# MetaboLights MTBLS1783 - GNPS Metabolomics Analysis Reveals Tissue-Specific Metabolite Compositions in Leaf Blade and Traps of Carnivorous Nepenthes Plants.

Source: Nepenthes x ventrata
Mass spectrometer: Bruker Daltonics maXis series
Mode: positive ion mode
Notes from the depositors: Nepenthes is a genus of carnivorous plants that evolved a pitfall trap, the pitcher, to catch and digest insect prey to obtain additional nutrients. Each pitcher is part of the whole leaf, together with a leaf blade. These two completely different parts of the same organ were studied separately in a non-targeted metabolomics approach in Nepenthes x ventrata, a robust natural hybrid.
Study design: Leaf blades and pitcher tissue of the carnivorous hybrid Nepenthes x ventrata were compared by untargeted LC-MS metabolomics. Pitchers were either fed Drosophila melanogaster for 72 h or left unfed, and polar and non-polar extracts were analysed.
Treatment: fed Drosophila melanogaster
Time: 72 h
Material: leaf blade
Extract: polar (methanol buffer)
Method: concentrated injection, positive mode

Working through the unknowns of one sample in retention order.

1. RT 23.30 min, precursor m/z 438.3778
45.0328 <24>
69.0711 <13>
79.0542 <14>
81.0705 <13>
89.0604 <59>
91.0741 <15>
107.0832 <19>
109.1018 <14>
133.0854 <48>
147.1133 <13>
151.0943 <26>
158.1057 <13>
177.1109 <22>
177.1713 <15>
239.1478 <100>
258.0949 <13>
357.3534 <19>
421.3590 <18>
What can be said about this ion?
Ion C23H52NO6+, likely [M+NH4]+ of C23H48O6; structure open.
Peak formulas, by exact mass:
239.1478 C10H23O6+ loss of C13H29N
109.1018 C8H13+
81.0705 C6H9+
79.0542 C6H7+
45.0328 C2H5O+
Ranked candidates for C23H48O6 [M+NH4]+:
2-[2-[2-[2-(2-tridecoxyethoxy)ethoxy]ethoxy]ethoxy]ethanol, CCCCCCCCCCCCCOCCOCCOCCOCCOCCO: 0.38
CCCCCCCCCC(CCC)OCCOCCOCCOCCOCCO: 0.03
none of these: 0.59

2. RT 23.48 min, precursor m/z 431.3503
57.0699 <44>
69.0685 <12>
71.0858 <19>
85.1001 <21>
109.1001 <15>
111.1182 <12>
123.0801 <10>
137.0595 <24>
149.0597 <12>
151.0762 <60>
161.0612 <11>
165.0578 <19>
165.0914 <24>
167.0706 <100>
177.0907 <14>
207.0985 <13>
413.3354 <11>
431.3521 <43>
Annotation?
Ion formula probably C28H47O3+.
Peak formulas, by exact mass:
431.3521 C28H47O3+ precursor
177.0907 C11H13O2+
167.0706 C9H11O3+
165.0914 C10H13O2+
149.0597 C9H9O2+
137.0595 C8H9O2+
123.0801 C8H11O+
109.1001 C8H13+
85.1001 C6H13+
71.0858 C5H11+
57.0699 C4H9+
Ranked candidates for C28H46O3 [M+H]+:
CC(=CCC1=C(O)C(C)=C(C)C(=O)C1=O)CCCC(C)CCCC(C)CCCC(C)C: 0.09
CC1=C(C)C2=C(CCC(C)(CCCC(C)CCCC(C)CCCC(C)C)O2)C(=O)C1=O: 0.07
COC1=C(CC=C(C)CCCC(C)CCCC(C)CCCC(C)C)C(=O)C(C)=CC1=O: 0.04
Cc1c(O)cc2c(c1C)OC(C)(CCCC(C)CCCC(C)CCCC(C)C)CC2=O: 0.03
none of these: 0.77

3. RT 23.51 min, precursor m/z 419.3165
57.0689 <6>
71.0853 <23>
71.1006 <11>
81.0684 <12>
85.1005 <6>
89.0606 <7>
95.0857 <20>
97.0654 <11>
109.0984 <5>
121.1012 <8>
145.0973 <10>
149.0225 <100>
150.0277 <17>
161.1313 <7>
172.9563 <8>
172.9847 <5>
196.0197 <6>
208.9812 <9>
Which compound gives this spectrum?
Fragments with one fitting formula: 121.1012 C9H13+, 95.0857 C7H11+, 85.1005 C6H13+, 71.0853 C5H11+.

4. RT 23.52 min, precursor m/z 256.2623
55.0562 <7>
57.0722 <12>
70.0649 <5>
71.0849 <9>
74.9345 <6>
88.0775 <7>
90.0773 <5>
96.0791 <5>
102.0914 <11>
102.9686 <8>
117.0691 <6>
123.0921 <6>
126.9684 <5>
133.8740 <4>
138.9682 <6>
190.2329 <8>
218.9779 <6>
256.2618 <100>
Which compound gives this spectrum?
Ion formula probably C16H34NO+.

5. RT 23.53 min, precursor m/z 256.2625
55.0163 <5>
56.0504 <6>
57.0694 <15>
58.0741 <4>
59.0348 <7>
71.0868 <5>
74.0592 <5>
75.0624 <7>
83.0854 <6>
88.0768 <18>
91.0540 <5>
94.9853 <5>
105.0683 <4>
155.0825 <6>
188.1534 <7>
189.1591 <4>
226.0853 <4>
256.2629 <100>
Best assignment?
Ion C16H34NO+, likely [M+H]+ of C16H33NO; structure open.

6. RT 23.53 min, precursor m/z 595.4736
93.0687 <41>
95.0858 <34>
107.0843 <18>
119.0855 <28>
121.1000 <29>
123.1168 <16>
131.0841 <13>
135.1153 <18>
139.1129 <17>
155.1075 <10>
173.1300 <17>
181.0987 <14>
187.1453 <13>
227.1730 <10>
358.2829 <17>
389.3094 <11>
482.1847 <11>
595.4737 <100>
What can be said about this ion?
Fragments with one fitting formula: 123.1168 C9H15+, 119.0855 C9H11+, 95.0858 C7H11+.

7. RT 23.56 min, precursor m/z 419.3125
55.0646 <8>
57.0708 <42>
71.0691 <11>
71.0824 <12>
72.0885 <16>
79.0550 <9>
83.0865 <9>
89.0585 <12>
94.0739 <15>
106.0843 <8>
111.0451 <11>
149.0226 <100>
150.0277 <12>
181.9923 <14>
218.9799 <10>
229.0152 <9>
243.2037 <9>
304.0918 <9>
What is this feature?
Ion formula probably C26H43O4+.

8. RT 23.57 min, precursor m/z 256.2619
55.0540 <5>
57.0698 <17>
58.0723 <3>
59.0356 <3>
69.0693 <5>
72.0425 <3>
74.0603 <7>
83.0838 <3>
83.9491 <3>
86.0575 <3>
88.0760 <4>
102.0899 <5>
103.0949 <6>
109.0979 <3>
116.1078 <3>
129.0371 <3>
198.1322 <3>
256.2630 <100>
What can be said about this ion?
Ion C16H34NO+, likely [M+H]+ of C16H33NO; structure open.

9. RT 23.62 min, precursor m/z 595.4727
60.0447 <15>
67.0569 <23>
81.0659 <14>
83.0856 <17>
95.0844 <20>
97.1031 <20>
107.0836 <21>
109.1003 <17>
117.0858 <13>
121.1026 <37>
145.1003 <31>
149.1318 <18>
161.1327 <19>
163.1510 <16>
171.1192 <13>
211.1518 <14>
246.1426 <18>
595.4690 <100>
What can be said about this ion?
Ion formula probably C39H63O4+. This scan alone may not settle the call.

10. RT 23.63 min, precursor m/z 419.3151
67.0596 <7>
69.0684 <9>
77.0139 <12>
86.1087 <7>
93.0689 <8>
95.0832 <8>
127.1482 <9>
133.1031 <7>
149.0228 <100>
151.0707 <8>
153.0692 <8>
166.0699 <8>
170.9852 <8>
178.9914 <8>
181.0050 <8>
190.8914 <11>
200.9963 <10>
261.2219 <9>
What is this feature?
Ion formula probably C26H43O4+. Class: Benzene and substituted derivatives.
Peak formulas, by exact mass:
261.2219 C18H29O+ loss of C8H14O3
153.0692 C12H9+
149.0228 C8H5O3+
127.1482 C9H19+
93.0689 C7H9+
Ranked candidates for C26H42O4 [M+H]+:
Diisononyl phthalate, CC(C)CCCCCCOC(=O)c1ccccc1C(=O)OCCCCCCC(C)C: 0.26
none of these: 0.74

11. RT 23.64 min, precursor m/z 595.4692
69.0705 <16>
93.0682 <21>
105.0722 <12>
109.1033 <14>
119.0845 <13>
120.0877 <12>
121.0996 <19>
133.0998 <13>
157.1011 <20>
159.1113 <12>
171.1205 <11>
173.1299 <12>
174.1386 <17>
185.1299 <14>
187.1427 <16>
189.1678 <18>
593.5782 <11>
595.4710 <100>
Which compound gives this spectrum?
Composition C39H63O4+; not identified further. This scan alone may not settle the call. Some main peaks are unassigned, so the spectrum may be mixed.

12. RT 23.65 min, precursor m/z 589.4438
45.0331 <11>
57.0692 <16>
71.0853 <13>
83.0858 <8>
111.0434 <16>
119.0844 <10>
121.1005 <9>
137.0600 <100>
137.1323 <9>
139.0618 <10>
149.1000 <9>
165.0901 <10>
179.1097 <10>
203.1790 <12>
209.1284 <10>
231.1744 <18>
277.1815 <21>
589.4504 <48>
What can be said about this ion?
Ion formula probably C36H61O6+.
Peak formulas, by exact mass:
589.4504 C36H61O6+ precursor
231.1744 C16H23O+
203.1790 C15H23+
165.0901 C10H13O2+
137.1323 C10H17+
137.0600 C8H9O2+
121.1005 C9H13+
119.0844 C9H11+
111.0434 C6H7O2+
83.0858 C6H11+
71.0853 C5H11+
57.0692 C4H9+
45.0331 C2H5O+
Ranked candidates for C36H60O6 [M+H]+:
tris(7-methyloctyl) benzene-1,2,4-tricarboxylate, CC(C)CCCCCCOC(=O)c1ccc(C(=O)OCCCCCCC(C)C)c(C(=O)OCCCCCCC(C)C)c1: 0.14
COCCOC(=O)CCC(=O)Oc1c(C)c(C)c2c(c1C)CCC(C)(CCCC(C)CCCC(C)CCCC(C)C)O2: 0.03
none of these: 0.83

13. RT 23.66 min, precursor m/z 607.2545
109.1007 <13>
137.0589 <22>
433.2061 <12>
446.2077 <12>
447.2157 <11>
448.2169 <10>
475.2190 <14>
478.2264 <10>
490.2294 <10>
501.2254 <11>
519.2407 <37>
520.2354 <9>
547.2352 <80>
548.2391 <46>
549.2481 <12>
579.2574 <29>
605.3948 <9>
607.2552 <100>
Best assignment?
Ion formula probably C35H35N4O6+. This scan alone may not settle the call.
Peak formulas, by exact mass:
607.2552 C35H35N4O6+ precursor
579.2574 C34H35N4O5+ loss of CO
549.2481 C33H33N4O4+ loss of C2H2O2
548.2391 C33H32N4O4+•
520.2354 C33H32N2O4+•
519.2407 C34H33NO4+•
478.2264 C34H28N3+ loss of CH7NO6
137.0589 C8H9O2+
109.1007 C8H13+
Ranked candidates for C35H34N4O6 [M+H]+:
C=Cc1c(C)c2cc3nc(cc4[nH]c(cc5nc(cc1[nH]2)C(C)=C5CCC(=O)O)c(C)c4C=CC(=O)O)C(CCC(=O)O)=C3C: 0.06
C=CC1=C(C)c2cc3[nH]c(cc4nc(cc5[nH]c(cc1n2)c(C)c5CCC(=O)O)C(C)=C4C=CC(=O)O)c(CCC(=O)O)c3C: 0.06
none of these: 0.88

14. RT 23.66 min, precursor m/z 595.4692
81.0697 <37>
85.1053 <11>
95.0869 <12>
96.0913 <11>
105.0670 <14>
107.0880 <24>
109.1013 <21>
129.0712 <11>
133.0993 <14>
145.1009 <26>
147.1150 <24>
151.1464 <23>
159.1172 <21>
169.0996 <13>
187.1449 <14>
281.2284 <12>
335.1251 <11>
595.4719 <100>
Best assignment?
Ion formula probably C39H63O4+. This scan alone may not settle the call.

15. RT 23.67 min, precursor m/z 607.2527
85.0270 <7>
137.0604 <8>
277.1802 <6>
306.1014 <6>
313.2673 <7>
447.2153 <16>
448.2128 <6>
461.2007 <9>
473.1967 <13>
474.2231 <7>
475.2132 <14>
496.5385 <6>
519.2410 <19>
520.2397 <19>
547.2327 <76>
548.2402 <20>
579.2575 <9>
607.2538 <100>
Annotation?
Ion formula probably C35H35N4O6+.
Peak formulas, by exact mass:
607.2538 C35H35N4O6+ precursor
579.2575 C34H35N4O5+ loss of CO
547.2327 C33H31N4O4+ loss of C2H4O2
519.2410 C34H33NO4+•
461.2007 C34H25N2+ loss of CH10N2O6
306.1014 C21H12N3+
277.1802 C17H25O3+
